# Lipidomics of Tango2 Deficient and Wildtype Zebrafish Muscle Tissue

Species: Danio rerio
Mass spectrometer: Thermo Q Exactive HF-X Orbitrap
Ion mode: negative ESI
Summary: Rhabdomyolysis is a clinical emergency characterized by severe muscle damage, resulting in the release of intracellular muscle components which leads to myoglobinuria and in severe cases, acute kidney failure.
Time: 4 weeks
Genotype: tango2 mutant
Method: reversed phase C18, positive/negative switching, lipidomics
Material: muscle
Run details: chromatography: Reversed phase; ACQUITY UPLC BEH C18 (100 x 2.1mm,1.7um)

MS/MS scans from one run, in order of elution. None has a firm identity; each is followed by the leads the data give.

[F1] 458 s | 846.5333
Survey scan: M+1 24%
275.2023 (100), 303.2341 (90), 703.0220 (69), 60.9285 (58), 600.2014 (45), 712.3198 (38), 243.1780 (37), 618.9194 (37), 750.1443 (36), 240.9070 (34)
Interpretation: Ion formula probably C47H77NO10P-. A better scan would help confirm this. Much of the strong signal is not assigned to this ion.

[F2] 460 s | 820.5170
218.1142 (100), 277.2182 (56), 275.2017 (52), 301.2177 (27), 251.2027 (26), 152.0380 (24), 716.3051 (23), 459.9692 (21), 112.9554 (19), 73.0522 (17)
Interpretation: Ion formula probably C45H75NO10P-. A better scan would help confirm this. The spectrum may be mixed.

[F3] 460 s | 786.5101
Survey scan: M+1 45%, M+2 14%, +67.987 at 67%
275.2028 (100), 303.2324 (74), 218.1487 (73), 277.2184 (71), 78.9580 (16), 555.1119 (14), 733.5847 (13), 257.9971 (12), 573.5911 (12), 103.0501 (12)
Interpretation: Fragment formulas: 277.2184 C18H29O2-, 275.2028 C18H27O2-. Ion formula probably C45H73NO8P-.

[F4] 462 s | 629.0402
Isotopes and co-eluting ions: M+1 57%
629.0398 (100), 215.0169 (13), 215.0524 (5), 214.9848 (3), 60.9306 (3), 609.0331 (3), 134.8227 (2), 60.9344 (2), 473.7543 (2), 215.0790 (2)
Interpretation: Likely inorganic or metal-containing ion. A better scan would help confirm this. Estimated probability 0.78.

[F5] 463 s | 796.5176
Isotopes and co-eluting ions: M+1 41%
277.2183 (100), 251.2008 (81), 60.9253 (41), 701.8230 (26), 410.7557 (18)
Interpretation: Ion formula probably C43H75NO10P-. A better scan would help confirm this.

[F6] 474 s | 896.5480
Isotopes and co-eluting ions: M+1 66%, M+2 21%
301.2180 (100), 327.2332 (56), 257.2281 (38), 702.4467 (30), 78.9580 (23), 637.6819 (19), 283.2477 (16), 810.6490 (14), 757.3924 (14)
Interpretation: Ion C51H79NO10P-, likely [M+HCOO]- of C50H78NO8P; structure open. Class: Glycerophospholipids. Estimated probability 0.89.

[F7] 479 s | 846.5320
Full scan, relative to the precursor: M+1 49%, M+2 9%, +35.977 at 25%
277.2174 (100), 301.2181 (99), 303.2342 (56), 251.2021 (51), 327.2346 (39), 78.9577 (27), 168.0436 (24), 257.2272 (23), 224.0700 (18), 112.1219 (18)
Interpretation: Ion C47H77NO10P-, likely [M+HCOO]- of C46H76NO8P; structure open. Class: Glycerophospholipids. Estimated probability 0.89.

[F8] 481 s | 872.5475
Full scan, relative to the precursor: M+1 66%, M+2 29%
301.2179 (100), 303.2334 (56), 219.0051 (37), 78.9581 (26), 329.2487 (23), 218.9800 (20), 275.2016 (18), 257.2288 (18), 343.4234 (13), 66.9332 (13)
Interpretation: Fragments: 303.2334 C20H31O2-, 301.2179 C20H29O2-. Tentatively the lipid PC 40:9 (C48H78NO8P, [M+HCOO]-). Estimated probability 0.51.

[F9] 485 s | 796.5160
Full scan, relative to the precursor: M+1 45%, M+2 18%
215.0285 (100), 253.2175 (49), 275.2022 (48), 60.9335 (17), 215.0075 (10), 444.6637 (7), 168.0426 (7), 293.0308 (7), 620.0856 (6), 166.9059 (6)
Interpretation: Tentatively the lipid PC 34:5 (C42H74NO8P, [M+HCOO]-). Estimated probability 0.56.

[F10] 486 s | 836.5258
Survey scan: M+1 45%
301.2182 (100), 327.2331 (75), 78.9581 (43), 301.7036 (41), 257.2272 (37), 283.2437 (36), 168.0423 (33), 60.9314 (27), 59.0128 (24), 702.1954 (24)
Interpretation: Ion C49H75NO8P-, likely [M-H]- of C49H76NO8P; structure open.

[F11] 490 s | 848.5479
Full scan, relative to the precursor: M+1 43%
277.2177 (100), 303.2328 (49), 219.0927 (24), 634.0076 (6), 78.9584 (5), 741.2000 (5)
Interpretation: Fragment formulas: 277.2177 C18H29O2-, 78.9584 O3P-. Ion C47H79NO10P-, likely [M+HCOO]- of C46H78NO8P; structure open. Class: Glycerophospholipids. Estimated probability 0.75.

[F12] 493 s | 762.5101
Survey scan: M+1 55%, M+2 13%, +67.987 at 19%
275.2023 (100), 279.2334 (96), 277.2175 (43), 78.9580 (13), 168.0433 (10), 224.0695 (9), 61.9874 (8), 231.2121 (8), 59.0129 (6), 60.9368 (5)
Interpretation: Probably PE 38:6, C43H74NO8P, as [M-H]-. A better scan would help confirm this. Estimated probability 0.80.

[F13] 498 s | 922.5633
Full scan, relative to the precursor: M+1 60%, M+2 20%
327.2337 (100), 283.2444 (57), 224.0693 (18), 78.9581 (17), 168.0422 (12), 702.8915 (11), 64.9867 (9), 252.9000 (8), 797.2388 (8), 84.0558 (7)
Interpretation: Peaks explained: 327.2337 C22H31O2-, 283.2444 C21H31-, 224.0693 C7H15NO5P-. Probably PC 44:12, C52H80NO8P, as [M+HCOO]-. Estimated probability 0.84.

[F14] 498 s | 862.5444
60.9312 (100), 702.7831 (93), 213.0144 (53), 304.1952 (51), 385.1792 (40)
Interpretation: Ion formula probably C51H77NO8P-. Another ion of the same compound would help confirm this. Much of the strong signal is not assigned to this ion. The spectrum may be mixed.

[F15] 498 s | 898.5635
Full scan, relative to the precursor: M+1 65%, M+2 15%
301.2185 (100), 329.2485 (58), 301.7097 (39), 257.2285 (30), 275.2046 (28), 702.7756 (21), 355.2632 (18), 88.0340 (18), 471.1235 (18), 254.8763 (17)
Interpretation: Probably PC 42:10, C50H80NO8P, as [M+HCOO]-. Estimated probability 0.80.
